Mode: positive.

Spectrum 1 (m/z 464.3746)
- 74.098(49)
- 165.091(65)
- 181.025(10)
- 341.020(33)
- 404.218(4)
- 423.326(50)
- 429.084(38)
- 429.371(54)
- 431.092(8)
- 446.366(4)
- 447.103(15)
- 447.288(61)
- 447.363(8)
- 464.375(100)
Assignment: Reads as siloxane background ion. This scan alone may not settle the call. Estimated probability 0.89. RT 216 s.

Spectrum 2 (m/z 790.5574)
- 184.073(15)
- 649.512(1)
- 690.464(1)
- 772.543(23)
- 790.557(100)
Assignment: Best ion formula, uncertain: C42H81NO10P+. RT 217 s.

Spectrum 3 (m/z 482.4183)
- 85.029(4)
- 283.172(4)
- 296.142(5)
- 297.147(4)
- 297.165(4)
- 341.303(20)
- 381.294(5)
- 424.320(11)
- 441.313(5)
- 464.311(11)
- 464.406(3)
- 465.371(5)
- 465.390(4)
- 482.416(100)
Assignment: Small ions: 85.029 C4H5O2+. RT 218 s.

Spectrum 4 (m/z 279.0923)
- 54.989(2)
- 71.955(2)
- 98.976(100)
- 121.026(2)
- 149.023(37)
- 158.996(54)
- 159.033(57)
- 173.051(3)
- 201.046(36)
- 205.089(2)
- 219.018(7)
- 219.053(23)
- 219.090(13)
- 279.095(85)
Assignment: Composition C18H16OP+; not identified further. Some main peaks are unassigned, so the spectrum may be mixed. RT 220 s.

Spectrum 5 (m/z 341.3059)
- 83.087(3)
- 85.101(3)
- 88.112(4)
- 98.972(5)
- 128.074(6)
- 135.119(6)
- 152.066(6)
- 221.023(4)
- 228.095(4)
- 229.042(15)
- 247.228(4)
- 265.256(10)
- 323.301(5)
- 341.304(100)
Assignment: Small ions: 88.112 C5H14N+, 85.101 C6H13+. RT 223 s.

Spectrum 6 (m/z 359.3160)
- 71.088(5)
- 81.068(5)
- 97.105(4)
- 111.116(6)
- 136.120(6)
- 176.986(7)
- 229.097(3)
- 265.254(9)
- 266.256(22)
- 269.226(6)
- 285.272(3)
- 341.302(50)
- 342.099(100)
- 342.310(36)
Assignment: Composition C21H43O4+; not identified further. This scan alone may not settle the call. RT 223 s.

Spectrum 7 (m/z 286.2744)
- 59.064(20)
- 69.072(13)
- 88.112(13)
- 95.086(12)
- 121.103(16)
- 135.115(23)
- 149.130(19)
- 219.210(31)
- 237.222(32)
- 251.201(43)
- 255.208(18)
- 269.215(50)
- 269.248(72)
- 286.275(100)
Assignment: Best ion formula, uncertain: C17H36NO2+. RT 225 s.

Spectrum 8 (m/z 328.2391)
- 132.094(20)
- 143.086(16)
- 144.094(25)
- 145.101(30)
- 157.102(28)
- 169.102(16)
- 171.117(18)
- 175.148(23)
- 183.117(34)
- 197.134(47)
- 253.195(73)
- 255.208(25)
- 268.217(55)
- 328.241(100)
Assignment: Mass differences fit C2H4O2 to 268.217. Small ions: 171.117 C13H15+, 169.102 C13H13+, 157.102 C12H13+, 145.101 C11H13+, 143.086 C11H11+. RT 226 s.

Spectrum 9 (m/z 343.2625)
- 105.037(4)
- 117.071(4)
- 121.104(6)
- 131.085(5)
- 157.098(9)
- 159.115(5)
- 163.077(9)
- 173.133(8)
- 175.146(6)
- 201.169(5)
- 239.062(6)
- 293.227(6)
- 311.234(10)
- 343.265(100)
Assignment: Best ion formula, uncertain: C23H35O2+. RT 226 s.

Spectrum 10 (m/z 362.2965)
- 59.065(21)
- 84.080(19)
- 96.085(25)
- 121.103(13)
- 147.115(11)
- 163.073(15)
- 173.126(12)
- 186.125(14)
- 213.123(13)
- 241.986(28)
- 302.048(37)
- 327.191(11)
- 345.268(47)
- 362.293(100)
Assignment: Small ions: 84.080 C5H10N+. Often a marker: 84.080 (lysine or pipecolate immonium); isomers are possible. RT 226 s.

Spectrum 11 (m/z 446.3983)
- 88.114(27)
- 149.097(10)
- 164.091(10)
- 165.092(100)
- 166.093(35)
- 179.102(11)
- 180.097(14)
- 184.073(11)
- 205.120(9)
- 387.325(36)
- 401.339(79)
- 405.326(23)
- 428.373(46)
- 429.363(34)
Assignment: Mass differences fit C3H9N to 387.325. Small ions: 149.097 C10H13O+. RT 227 s.

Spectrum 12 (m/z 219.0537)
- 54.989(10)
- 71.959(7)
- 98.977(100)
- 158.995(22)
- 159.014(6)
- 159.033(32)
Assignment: Reads as metal adduct ion. Estimated probability 0.60. RT 228 s.

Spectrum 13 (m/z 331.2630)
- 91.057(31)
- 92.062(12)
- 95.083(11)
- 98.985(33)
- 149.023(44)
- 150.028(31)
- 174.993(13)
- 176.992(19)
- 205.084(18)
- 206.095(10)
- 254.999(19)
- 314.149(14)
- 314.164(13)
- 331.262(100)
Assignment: Best ion formula, uncertain: C22H35O2+. Another ion of the same compound would help confirm this. Some main peaks are unassigned, so the spectrum may be mixed. RT 228 s.

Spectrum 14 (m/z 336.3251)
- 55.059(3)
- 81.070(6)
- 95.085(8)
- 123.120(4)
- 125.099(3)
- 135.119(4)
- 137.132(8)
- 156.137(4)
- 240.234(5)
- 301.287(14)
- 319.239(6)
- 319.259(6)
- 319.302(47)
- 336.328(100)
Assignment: Best ion formula, uncertain: C22H42NO+. Estimated probability 0.80. RT 228 s.
Peak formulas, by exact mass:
- 336.328 C22H42NO+ precursor
- 319.302 C22H39O+
- 137.132 C10H17+
- 95.085 C7H11+
- 81.070 C6H9+

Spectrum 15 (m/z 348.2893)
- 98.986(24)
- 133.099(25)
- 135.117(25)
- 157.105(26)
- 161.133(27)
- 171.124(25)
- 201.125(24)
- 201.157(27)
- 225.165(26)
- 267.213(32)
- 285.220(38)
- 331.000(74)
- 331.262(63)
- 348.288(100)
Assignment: Best ion formula, uncertain: C22H38NO2+. This scan alone may not settle the call. Some main peaks are unassigned, so the spectrum may be mixed. RT 229 s.

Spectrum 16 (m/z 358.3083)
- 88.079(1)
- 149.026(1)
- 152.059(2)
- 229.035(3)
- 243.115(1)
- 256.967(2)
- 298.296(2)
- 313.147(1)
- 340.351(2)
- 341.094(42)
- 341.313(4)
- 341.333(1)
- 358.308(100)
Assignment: Best ion formula, uncertain: C22H41NNaO+. Another ion of the same compound would help confirm this. RT 229 s.

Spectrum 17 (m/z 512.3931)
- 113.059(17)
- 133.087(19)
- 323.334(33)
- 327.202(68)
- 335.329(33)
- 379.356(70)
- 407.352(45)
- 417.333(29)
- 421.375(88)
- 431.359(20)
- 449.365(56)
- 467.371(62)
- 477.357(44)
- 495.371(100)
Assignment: Mass differences fit H2O + NH3 to 477.357, CH3NO to 467.371. Small ions: 133.087 C6H13O3+. Often a marker: 133.087 (polyethylene glycol unit); isomers are possible. RT 229 s.

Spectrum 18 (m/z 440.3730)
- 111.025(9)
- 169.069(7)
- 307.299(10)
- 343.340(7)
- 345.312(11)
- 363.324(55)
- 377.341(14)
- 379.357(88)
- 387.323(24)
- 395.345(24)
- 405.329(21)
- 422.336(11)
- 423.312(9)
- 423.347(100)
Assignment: Mass differences fit NH3 to 423.347. Formula candidates: C26H50NO4+ (46% of fragment height). If C26H50NO4+: main product ions: 423.347 C26H47O4+, 379.357 C25H47O2+, 377.341 C25H45O2+, 363.324 C24H43O2+, 307.299 C21H39O+. RT 232 s.

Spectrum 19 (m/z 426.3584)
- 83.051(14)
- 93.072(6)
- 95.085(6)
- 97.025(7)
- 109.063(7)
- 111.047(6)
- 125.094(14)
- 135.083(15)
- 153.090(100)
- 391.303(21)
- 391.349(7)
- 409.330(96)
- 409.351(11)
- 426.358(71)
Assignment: Formula candidates: C25H48NO4+ (36% of fragment height). If C25H48NO4+: main product ions: 409.330 C25H45O4+, 153.090 C9H13O2+, 95.085 C7H11+. RT 234 s.

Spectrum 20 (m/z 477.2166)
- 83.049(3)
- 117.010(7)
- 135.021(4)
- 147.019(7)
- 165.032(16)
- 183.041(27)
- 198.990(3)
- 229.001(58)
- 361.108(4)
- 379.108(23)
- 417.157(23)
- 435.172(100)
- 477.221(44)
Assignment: Best ion formula, uncertain: C22H39O7P2+. Likely class: Benzene and substituted derivatives. Estimated probability 0.74. RT 234 s.
Peak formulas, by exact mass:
- 477.221 C22H39O7P2+ precursor
- 435.172 C19H33O7P2+
- 417.157 C19H31O6P2+
- 379.108 C15H25O7P2+
- 229.001 C5H11O6P2+
- 165.032 C5H10O4P+

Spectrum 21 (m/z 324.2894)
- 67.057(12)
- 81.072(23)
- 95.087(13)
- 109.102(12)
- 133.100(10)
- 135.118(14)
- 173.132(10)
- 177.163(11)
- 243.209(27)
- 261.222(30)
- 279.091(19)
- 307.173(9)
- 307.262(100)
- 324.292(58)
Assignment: Best ion formula, uncertain: C20H38NO2+. This scan alone may not settle the call. Estimated probability 0.88. RT 236 s.
Peak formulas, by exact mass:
- 324.292 C20H38NO2+ precursor
- 307.262 C20H35O2+
- 261.222 C18H29O+
- 177.163 C13H21+
- 173.132 C13H17+
- 95.087 C7H11+

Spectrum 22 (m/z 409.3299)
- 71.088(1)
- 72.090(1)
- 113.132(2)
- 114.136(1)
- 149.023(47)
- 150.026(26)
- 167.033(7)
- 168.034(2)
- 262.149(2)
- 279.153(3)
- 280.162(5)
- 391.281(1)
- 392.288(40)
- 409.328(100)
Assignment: Best ion formula, uncertain: C23H46NaO4+. Another ion of the same compound would help confirm this. RT 237 s.

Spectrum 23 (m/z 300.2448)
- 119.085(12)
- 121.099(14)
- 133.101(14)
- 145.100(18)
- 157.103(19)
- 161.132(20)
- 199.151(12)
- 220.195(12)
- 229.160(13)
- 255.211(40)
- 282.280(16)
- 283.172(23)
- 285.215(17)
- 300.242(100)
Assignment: Small ions: 161.132 C12H17+, 133.101 C10H13+. RT 238 s.

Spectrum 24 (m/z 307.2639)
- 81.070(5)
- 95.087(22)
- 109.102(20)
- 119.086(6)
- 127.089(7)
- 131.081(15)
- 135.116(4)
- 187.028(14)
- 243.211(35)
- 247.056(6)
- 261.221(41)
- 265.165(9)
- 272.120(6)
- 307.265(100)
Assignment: Likely the lipid FA 18:3 ethyl ester (C20H34O2, [M+H]+). Estimated probability 0.77. RT 239 s.
Peak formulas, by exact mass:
- 307.265 C20H35O2+ precursor
- 261.221 C18H29O+
- 243.211 C18H27+
- 119.086 C9H11+
- 95.087 C7H11+
- 81.070 C6H9+

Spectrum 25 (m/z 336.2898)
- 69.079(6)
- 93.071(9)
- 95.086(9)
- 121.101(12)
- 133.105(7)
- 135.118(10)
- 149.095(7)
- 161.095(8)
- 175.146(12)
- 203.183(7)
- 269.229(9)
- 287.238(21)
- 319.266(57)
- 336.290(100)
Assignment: Mass differences fit NH3 to 319.266. Formula candidates: C21H38NO2+ (45% of fragment height). If C21H38NO2+: fragment formulas: 319.266 C21H35O2+, 287.238 C20H31O+, 161.095 C11H13O+, 135.118 C10H15+, 121.101 C9H13+, 95.086 C7H11+. RT 239 s.

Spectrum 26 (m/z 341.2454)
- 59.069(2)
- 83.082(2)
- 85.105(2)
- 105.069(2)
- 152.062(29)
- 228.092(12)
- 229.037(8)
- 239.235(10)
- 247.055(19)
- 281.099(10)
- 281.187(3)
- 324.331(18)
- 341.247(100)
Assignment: Best ion formula, uncertain: C21H34NaO2+. Another ion of the same compound would help confirm this. RT 239 s.

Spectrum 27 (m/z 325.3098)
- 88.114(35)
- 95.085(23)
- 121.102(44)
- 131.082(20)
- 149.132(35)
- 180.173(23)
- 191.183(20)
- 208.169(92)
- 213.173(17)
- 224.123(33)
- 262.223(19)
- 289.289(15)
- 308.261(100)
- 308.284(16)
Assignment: Mass differences fit NH3 to 308.284, 2 H2O to 289.289. Small ions: 121.102 C9H13+, 95.085 C7H11+. RT 241 s.

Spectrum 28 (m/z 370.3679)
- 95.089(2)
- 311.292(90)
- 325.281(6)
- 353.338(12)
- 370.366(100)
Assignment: Composition C23H48NO2+; not identified further. This scan alone may not settle the call. RT 241 s.

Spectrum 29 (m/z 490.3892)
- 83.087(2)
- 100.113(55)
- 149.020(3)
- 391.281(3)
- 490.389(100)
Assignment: Likely formula C30H51NO4 ([M+H]+, ion C30H52NO4+). Estimated probability 0.87. RT 242 s.
Peak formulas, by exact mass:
- 490.389 C30H52NO4+ precursor
- 100.113 C6H14N+

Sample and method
Organism or sample type: Mus musculus
Method: positive mode
Treatment: 5% ethanol diet, 10 days
Genotype: control (shLacz adenovirus)
Material: liver tissue (pooled)
Study: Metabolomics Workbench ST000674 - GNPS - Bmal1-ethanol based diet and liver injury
